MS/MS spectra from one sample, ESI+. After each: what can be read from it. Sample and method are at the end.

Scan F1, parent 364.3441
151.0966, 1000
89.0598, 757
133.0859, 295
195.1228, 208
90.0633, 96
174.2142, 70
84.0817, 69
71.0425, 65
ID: Ion C20H46NO4+, likely [M+NH4]+ of C20H42O4; structure open. Likely class: Organooxygen compounds. Estimated probability 0.78. Observed at 11.4 min.
Fragment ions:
- m/z 151.0966 C6H15O4+
Chance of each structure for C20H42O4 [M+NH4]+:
- 2-[2-(2-tetradecoxyethoxy)ethoxy]ethanol, CCCCCCCCCCCCCCOCCOCCOCCO 0.51
- 2-[2-(2-tetradecan-2-yloxyethoxy)ethoxy]ethanol, CCCCCCCCCCCCC(C)OCCOCCOCCO 0.05
- something else 0.44

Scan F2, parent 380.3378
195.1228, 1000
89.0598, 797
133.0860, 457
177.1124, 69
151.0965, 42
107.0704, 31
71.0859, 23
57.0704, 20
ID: Tentatively 3,6,9,12-Tetraoxatetracosan-1-ol, CCCCCCCCCCCCOCCOCCOCCOCCO or a related isomer (C20H42O5, [M+NH4]+). Likely class: Organooxygen compounds. Estimated probability 0.69. Observed at 11.5 min.
Fragment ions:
- m/z 151.0965 C6H15O4+
- m/z 195.1228 C8H19O5+
Chance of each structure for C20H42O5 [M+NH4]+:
- 3,6,9,12-Tetraoxatetracosan-1-ol, CCCCCCCCCCCCOCCOCCOCCOCCO 0.69
- 2-[2-[2-(2-dodecan-2-yloxyethoxy)ethoxy]ethoxy]ethanol, CCCCCCCCCCC(C)OCCOCCOCCOCCO 0.09
- 2-[2-[2-(2-dodecan-3-yloxyethoxy)ethoxy]ethoxy]ethanol, CCCCCCCCCC(CC)OCCOCCOCCOCCO 0.06
- something else 0.16

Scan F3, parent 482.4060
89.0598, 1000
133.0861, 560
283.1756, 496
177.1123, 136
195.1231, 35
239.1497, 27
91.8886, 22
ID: Ion C25H56NO7+, likely [M+NH4]+ of C25H52O7; structure open. Likely class: Organooxygen compounds. Estimated probability 0.89. Observed at 11.6 min.
Fragment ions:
- m/z 283.1756 C12H27O7+
Chance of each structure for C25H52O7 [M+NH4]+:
- CCCCCCCCCCCCCOCCOCCOCCOCCOCCOCCO 0.27
- CCCCCCCCCCCC(C)OCCOCCOCCOCCOCCOCCO (in silico) 0.08
- something else 0.65

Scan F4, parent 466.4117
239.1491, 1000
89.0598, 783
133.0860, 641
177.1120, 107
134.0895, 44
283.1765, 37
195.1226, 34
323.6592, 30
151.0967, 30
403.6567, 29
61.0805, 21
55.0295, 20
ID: Ion C25H56NO6+, likely [M+NH4]+ of C25H52O6; structure open. Estimated probability 0.89. Observed at 11.6 min.
Fragment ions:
- m/z 239.1491 C10H23O6+
Chance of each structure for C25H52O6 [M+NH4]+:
- CCCCCCCCCCCCCCCOCCOCCOCCOCCOCCO 0.29
- CCCCCCCCCCCCCC(C)OCCOCCOCCOCCOCCO (in silico) 0.06
- something else 0.65

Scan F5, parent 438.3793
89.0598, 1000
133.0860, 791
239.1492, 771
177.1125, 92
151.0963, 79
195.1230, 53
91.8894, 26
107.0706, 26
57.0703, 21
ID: Ion C23H52NO6+, likely [M+NH4]+ of C23H48O6; structure open. Likely class: Organooxygen compounds. Estimated probability 0.89. Observed at 11.6 min.
Fragment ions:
- m/z 151.0963 C6H15O4+
- m/z 195.1230 C8H19O5+
- m/z 239.1492 C10H23O6+
Chance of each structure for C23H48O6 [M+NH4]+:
- 2-[2-[2-[2-(2-tridecoxyethoxy)ethoxy]ethoxy]ethoxy]ethanol, CCCCCCCCCCCCCOCCOCCOCCOCCOCCO 0.20
- CCCCCCCCCCCC(C)OCCOCCOCCOCCOCCO (in silico) 0.11
- something else 0.69

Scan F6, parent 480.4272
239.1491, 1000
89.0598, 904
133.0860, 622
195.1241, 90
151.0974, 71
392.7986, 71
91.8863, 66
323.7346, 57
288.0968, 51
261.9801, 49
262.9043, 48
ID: Tentatively 2-[2-[2-[2-(2-hexadecoxyethoxy)ethoxy]ethoxy]ethoxy]ethanol, CCCCCCCCCCCCCCCCOCCOCCOCCOCCOCCO or a related isomer (C26H54O6, [M+NH4]+). Likely class: Organooxygen compounds. Estimated probability 0.55. Observed at 11.9 min.
Fragment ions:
- m/z 151.0974 C6H15O4+
- m/z 239.1491 C10H23O6+
Chance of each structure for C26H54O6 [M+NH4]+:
- 2-[2-[2-[2-(2-hexadecoxyethoxy)ethoxy]ethoxy]ethoxy]ethanol, CCCCCCCCCCCCCCCCOCCOCCOCCOCCOCCO 0.55
- CCCCCCCCCCCCCCC(C)OCCOCCOCCOCCOCCO (in silico) 0.04
- something else 0.41

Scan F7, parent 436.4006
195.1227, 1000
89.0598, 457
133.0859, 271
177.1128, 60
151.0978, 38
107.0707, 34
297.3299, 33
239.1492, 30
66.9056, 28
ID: Tentatively 2-[2-[2-(2-hexadecoxyethoxy)ethoxy]ethoxy]ethanol, CCCCCCCCCCCCCCCCOCCOCCOCCOCCO or a related isomer (C24H50O5, [M+NH4]+). Likely class: Organooxygen compounds. Estimated probability 0.52. Observed at 11.9 min.
Fragment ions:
- m/z 195.1227 C8H19O5+
Chance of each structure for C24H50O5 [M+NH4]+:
- 2-[2-[2-(2-hexadecoxyethoxy)ethoxy]ethoxy]ethanol, CCCCCCCCCCCCCCCCOCCOCCOCCOCCO 0.52
- something else 0.48

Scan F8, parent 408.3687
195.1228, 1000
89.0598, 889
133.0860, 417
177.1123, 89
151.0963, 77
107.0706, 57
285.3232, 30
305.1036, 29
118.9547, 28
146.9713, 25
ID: Tentatively 2-[2-[2-(2-tetradecoxyethoxy)ethoxy]ethoxy]ethanol, CCCCCCCCCCCCCCOCCOCCOCCOCCO or a related isomer (C22H46O5, [M+NH4]+). Likely class: Organooxygen compounds. Estimated probability 0.64. Observed at 11.9 min.
Fragment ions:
- m/z 107.0706 C4H11O3+
- m/z 151.0963 C6H15O4+
- m/z 195.1228 C8H19O5+
Chance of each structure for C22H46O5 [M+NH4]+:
- 2-[2-[2-(2-tetradecoxyethoxy)ethoxy]ethoxy]ethanol, CCCCCCCCCCCCCCOCCOCCOCCOCCO 0.64
- something else 0.36

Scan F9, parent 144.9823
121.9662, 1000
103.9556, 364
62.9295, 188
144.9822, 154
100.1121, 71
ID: Reads as inorganic or metal-containing ion. Estimated probability 0.80. Observed at 12.1 min.

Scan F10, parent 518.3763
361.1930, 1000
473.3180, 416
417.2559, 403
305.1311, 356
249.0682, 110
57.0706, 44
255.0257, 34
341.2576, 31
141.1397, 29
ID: Ranked ion formulas (unconfirmed): C31H53NO3P+ (81% of fragment height). Precursor loses C2H7N to 473.3180. Observed at 12.5 min.

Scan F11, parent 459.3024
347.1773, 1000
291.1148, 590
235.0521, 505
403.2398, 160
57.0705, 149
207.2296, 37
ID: Ion C28H44O3P+, likely [M+H]+ of C28H43O3P; structure open. Likely class: Benzene and substituted derivatives. Estimated probability 0.89. Observed at 12.5 min.
Fragment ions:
- m/z 57.0705 C4H9+
- m/z 235.0521 C12H12O3P+
- m/z 291.1148 C16H20O3P+
- m/z 347.1773 C20H28O3P+
- m/z 403.2398 C24H36O3P+
Chance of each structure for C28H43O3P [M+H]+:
- bis(2,4-ditert-butylphenyl) hydrogen phosphite, CC(C)(C)c1ccc(OP(O)Oc2ccc(C(C)(C)C)cc2C(C)(C)C)c(C(C)(C)C)c1 0.49
- bis(3,5-ditert-butylphenyl) hydrogen phosphite, CC(C)(C)c1cc(OP(O)Oc2cc(C(C)(C)C)cc(C(C)(C)C)c2)cc(C(C)(C)C)c1 0.03
- bis(3,4-ditert-butylphenyl) hydrogen phosphite, CC(C)(C)c1ccc(OP(O)Oc2ccc(C(C)(C)C)c(C(C)(C)C)c2)cc1C(C)(C)C 0.03
- something else 0.45

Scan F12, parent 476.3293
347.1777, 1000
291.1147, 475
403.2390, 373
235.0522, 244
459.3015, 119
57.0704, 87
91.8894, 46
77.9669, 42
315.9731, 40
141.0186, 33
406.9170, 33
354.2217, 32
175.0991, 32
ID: [M+NH4]+ of C28H43O3P; best candidate, uncertain: bis(2,4-ditert-butylphenyl) hydrogen phosphite, CC(C)(C)c1ccc(OP(O)Oc2ccc(C(C)(C)C)cc2C(C)(C)C)c(C(C)(C)C)c1. Likely class: Benzene and substituted derivatives. Estimated probability 0.56. Observed at 12.5 min.
Fragment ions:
- m/z 57.0704 C4H9+
- m/z 235.0522 C12H12O3P+
- m/z 291.1147 C16H20O3P+
- m/z 347.1777 C20H28O3P+
- m/z 403.2390 C24H36O3P+
- m/z 459.3015 C28H44O3P+
Chance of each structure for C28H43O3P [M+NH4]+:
- bis(2,4-ditert-butylphenyl) hydrogen phosphite, CC(C)(C)c1ccc(OP(O)Oc2ccc(C(C)(C)C)cc2C(C)(C)C)c(C(C)(C)C)c1 0.56
- something else 0.44

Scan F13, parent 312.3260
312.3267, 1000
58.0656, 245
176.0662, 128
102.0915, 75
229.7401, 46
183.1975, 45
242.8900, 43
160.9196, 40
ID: Best ion formula, uncertain: C20H42NO+. Estimated probability 0.65. Observed at 12.7 min.
Fragment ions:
- m/z 58.0656 C3H8N+
- m/z 102.0915 C5H12NO+
- m/z 312.3267 C20H42NO+ (precursor)
Chance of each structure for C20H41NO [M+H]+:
- 1-(dimethylamino)octadecan-3-one, CCCCCCCCCCCCCCCC(=O)CCN(C)C 0.09
- 4-hexadecylmorpholine, CCCCCCCCCCCCCCCCN1CCOCC1 0.04
- something else 0.87

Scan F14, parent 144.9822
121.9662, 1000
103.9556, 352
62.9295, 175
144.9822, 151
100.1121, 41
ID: Reads as inorganic or metal-containing ion. Estimated probability 0.80. Observed at 12.8 min.

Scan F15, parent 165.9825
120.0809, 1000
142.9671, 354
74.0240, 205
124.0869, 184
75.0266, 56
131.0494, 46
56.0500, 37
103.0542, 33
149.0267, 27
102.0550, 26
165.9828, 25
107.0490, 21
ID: Likely iron adduct ion: FeC5H6N2O+. This scan alone may not settle the call. Estimated probability 0.89. Observed at 14.0 min.

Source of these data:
Instrument: Q Exactive
Preparation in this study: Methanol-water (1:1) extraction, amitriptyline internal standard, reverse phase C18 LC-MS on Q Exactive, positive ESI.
Extract: methanol-water (1:1)
Setting: anaerobic
Method: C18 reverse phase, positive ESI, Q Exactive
Run type: medium control
Time: 24 h
Medium: diluted BHI
Treatment: IQ
Dataset: Bacteroides thetaiotaomicron
